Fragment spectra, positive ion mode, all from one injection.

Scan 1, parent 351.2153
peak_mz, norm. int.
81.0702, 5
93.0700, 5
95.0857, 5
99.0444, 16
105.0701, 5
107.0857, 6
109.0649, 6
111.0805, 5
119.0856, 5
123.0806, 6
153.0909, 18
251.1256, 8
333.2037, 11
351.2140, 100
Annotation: Low-mass fragments fit 123.0806 C8H11O+, 119.0856 C9H11+, 111.0805 C7H11O+, 109.0649 C7H9O+, 107.0857 C8H11+, 105.0701 C8H9+, 99.0444 C5H7O2+, 95.0857 C7H11+, 93.0700 C7H9+, 81.0702 C6H9+. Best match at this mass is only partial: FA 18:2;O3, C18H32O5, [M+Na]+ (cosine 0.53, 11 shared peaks). It comes off at 3.0 min.

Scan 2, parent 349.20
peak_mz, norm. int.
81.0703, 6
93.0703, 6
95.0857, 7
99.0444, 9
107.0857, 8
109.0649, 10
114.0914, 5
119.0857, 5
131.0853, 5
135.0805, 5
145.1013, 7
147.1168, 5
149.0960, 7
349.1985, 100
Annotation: Low-mass fragments fit 149.0960 C10H13O+, 135.0805 C9H11O+, 131.0853 C10H11+, 119.0857 C9H11+, 114.0914 C6H12NO+, 109.0649 C7H9O+, 107.0857 C8H11+, 99.0444 C5H7O2+, 95.0857 C7H11+, 93.0703 C7H9+, 81.0703 C6H9+. It comes off at 3.0 min.

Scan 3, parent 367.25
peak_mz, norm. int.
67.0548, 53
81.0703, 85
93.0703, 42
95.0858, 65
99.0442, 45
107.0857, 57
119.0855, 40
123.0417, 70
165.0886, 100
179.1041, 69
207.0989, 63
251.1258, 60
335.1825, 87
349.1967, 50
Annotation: Low-mass fragments fit 119.0855 C9H11+, 107.0857 C8H11+, 99.0442 C5H7O2+, 95.0858 C7H11+, 93.0703 C7H9+, 81.0703 C6H9+, 67.0548 C5H7+. It comes off at 2.9 min.

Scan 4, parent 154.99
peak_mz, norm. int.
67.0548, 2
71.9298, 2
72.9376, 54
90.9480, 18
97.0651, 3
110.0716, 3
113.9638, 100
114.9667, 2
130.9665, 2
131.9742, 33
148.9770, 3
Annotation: Likely inorganic or metal-containing ion. It comes off at 2.9 min.

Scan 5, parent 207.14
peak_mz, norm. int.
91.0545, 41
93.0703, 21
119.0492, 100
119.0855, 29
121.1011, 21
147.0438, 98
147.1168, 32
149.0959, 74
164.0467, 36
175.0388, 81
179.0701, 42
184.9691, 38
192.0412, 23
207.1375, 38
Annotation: Low-mass fragments fit 93.0703 C7H9+, 91.0545 C7H7+. Possible markers: 91.0545 (benzyl or tropylium). It comes off at 2.9 min.

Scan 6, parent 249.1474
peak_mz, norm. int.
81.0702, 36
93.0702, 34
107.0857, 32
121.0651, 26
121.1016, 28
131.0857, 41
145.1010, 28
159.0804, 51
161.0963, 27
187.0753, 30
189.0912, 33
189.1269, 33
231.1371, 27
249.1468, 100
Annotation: Low-mass fragments fit 159.0804 C11H11O+, 131.0857 C10H11+, 121.0651 C8H9O+, 107.0857 C8H11+, 93.0702 C7H9+, 81.0702 C6H9+. It comes off at 2.9 min.

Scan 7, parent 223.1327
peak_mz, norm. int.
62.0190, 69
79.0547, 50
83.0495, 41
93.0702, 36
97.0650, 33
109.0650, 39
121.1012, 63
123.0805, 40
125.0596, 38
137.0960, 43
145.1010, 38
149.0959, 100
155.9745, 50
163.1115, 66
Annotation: Low-mass fragments fit 163.1115 C11H15O+, 149.0959 C10H13O+, 137.0960 C9H13O+, 125.0596 C7H9O2+, 123.0805 C8H11O+, 109.0650 C7H9O+, 97.0650 C6H9O+, 93.0702 C7H9+, 83.0495 C5H7O+, 79.0547 C6H7+. It comes off at 2.9 min.

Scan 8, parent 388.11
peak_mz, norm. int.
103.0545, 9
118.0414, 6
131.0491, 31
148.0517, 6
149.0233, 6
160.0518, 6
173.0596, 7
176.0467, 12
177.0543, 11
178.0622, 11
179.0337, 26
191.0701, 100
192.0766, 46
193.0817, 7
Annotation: Low-mass fragments fit 149.0233 C8H5O3+, 103.0545 C8H7+. It comes off at 2.8 min.

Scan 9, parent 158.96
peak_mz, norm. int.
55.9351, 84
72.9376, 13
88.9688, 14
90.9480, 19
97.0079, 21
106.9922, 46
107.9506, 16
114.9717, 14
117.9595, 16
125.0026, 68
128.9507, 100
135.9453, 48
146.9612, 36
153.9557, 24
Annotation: Likely inorganic or metal-containing ion. It comes off at 2.8 min.

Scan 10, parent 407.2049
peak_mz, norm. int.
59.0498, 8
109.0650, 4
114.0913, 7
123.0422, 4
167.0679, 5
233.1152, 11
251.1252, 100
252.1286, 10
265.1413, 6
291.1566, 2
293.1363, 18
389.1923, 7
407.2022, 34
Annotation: Low-mass fragments fit 114.0913 C6H12NO+. It comes off at 3.0 min.

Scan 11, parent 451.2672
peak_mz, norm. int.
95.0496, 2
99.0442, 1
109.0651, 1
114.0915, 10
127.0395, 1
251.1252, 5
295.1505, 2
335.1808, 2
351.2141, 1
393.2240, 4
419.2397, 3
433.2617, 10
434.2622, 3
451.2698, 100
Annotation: Low-mass fragments fit 127.0395 C6H7O3+, 114.0915 C6H12NO+, 109.0651 C7H9O+, 99.0442 C5H7O2+, 95.0496 C6H7O+. It comes off at 2.9 min.

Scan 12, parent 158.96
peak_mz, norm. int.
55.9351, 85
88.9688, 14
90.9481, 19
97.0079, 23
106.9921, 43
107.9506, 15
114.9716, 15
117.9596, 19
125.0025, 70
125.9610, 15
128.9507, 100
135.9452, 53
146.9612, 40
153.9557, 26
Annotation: Likely inorganic or metal-containing ion. It comes off at 2.9 min.

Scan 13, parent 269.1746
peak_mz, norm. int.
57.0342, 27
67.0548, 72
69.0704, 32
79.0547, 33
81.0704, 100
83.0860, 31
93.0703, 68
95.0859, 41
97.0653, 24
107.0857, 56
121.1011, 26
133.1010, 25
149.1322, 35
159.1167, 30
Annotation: Low-mass fragments fit 107.0857 C8H11+, 97.0653 C6H9O+, 95.0859 C7H11+, 93.0703 C7H9+, 83.0860 C6H11+, 81.0704 C6H9+, 79.0547 C6H7+, 69.0704 C5H9+, 67.0548 C5H7+. It comes off at 2.8 min.

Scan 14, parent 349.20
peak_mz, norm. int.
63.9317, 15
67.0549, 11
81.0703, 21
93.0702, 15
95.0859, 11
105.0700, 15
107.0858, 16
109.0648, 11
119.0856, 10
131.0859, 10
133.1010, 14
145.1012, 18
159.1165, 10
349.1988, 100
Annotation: Low-mass fragments fit 131.0859 C10H11+, 119.0856 C9H11+, 109.0648 C7H9O+, 107.0858 C8H11+, 105.0700 C8H9+, 95.0859 C7H11+, 93.0702 C7H9+, 81.0703 C6H9+. It comes off at 2.8 min.

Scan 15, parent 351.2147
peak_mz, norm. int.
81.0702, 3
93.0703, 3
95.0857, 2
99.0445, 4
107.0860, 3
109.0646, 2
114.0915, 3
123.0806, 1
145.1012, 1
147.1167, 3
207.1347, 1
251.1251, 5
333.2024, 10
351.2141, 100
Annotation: Low-mass fragments fit 123.0806 C8H11O+, 114.0915 C6H12NO+, 109.0646 C7H9O+, 107.0860 C8H11+, 99.0445 C5H7O2+, 95.0857 C7H11+, 93.0703 C7H9+, 81.0702 C6H9+. It comes off at 2.8 min.

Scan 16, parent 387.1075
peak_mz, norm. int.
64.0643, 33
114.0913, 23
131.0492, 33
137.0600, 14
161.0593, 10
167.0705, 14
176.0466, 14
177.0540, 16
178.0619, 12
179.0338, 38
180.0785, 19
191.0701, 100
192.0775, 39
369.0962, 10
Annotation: Low-mass fragments fit 137.0600 C8H9O2+, 114.0913 C6H12NO+. It comes off at 2.9 min.

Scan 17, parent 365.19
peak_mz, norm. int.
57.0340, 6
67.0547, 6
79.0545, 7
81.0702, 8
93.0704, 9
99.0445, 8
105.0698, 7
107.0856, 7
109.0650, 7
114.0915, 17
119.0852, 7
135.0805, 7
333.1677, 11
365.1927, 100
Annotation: Low-mass fragments fit 135.0805 C9H11O+, 114.0915 C6H12NO+, 109.0650 C7H9O+, 107.0856 C8H11+, 105.0698 C8H9+, 99.0445 C5H7O2+, 93.0704 C7H9+, 81.0702 C6H9+, 79.0545 C6H7+, 67.0547 C5H7+, 57.0340 C3H5O+. It comes off at 2.9 min.

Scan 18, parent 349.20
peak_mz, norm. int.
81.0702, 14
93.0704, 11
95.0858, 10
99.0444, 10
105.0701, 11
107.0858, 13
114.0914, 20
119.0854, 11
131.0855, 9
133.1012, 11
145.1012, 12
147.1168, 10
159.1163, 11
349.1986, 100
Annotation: Low-mass fragments fit 131.0855 C10H11+, 119.0854 C9H11+, 114.0914 C6H12NO+, 107.0858 C8H11+, 105.0701 C8H9+, 99.0444 C5H7O2+, 95.0858 C7H11+, 93.0704 C7H9+, 81.0702 C6H9+. It comes off at 2.9 min.

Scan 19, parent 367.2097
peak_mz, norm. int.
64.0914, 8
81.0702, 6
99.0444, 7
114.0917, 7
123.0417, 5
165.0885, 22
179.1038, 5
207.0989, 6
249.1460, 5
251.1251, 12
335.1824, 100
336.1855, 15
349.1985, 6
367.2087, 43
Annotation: Low-mass fragments fit 114.0917 C6H12NO+, 99.0444 C5H7O2+, 81.0702 C6H9+. It comes off at 2.9 min.

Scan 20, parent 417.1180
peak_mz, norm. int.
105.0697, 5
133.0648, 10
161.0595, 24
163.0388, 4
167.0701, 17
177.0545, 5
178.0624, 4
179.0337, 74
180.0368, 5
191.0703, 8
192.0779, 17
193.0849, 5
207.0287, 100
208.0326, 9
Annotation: Unassigned. It comes off at 3.0 min.

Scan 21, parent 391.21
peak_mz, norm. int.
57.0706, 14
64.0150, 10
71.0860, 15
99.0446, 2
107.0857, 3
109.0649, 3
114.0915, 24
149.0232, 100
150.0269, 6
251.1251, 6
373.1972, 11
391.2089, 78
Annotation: Low-mass fragments fit 149.0232 C8H5O3+, 114.0915 C6H12NO+, 71.0860 C5H11+. Possible markers: 149.0232 (phthalate). It comes off at 2.9 min.

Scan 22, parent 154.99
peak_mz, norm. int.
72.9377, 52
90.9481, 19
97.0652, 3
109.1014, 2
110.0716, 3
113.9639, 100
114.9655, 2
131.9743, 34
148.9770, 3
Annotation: Likely inorganic or metal-containing ion. It comes off at 2.9 min.

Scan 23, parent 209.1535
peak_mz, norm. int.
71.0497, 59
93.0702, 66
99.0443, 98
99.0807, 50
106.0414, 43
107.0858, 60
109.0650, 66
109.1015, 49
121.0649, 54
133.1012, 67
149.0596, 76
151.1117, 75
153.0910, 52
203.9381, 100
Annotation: Low-mass fragments fit 151.1117 C10H15O+, 121.0649 C8H9O+, 109.1015 C8H13+, 109.0650 C7H9O+, 107.0858 C8H11+, 99.0807 C6H11O+, 99.0443 C5H7O2+, 93.0702 C7H9+, 71.0497 C4H7O+. It comes off at 2.9 min.

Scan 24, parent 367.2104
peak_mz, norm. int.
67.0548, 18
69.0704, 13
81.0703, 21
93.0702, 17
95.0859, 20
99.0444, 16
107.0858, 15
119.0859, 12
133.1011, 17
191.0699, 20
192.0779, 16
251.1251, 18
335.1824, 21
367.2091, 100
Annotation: Low-mass fragments fit 119.0859 C9H11+, 107.0858 C8H11+, 99.0444 C5H7O2+, 95.0859 C7H11+, 93.0702 C7H9+, 81.0703 C6H9+, 69.0704 C5H9+, 67.0548 C5H7+. It comes off at 2.8 min.

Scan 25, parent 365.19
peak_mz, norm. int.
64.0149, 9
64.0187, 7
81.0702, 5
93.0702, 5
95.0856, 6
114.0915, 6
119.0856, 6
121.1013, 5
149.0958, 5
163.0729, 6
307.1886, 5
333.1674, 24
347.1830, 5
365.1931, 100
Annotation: Low-mass fragments fit 119.0856 C9H11+, 114.0915 C6H12NO+, 95.0856 C7H11+, 93.0702 C7H9+, 81.0702 C6H9+, 64.0187 C4H2N+. It comes off at 2.9 min.

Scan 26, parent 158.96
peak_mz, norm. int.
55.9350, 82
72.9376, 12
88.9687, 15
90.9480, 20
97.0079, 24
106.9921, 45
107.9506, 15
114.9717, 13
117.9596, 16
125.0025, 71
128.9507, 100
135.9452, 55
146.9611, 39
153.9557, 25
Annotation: Likely inorganic or metal-containing ion. It comes off at 2.9 min.

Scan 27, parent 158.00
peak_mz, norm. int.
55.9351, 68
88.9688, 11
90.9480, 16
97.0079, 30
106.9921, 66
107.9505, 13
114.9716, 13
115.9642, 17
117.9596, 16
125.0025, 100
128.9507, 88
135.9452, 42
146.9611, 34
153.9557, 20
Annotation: Likely inorganic or metal-containing ion. It comes off at 2.9 min.

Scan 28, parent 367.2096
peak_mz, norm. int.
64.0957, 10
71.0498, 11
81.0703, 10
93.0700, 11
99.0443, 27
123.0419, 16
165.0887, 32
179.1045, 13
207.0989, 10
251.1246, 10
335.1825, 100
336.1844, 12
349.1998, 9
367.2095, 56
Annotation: Low-mass fragments fit 99.0443 C5H7O2+, 93.0700 C7H9+, 81.0703 C6H9+, 71.0498 C4H7O+. It comes off at 3.0 min.

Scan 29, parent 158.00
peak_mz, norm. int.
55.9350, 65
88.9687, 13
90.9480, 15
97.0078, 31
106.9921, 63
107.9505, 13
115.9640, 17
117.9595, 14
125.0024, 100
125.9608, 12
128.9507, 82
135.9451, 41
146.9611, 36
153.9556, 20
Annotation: Likely inorganic or metal-containing ion. It comes off at 2.9 min.

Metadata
Source: Euphorbiaceae
Acquired on: Q-Exactive Plus
Study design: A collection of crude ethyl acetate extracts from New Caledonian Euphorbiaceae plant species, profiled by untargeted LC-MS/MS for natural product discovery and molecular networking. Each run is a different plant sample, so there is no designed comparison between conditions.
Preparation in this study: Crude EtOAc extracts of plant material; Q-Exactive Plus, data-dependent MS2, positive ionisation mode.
Setting: New Caledonia
Method: Q-Exactive Plus, ddMS2, positive mode
Extract: ethyl acetate
Material: plant crude extract
Title: New Caledonian Euphorbiaceae part1
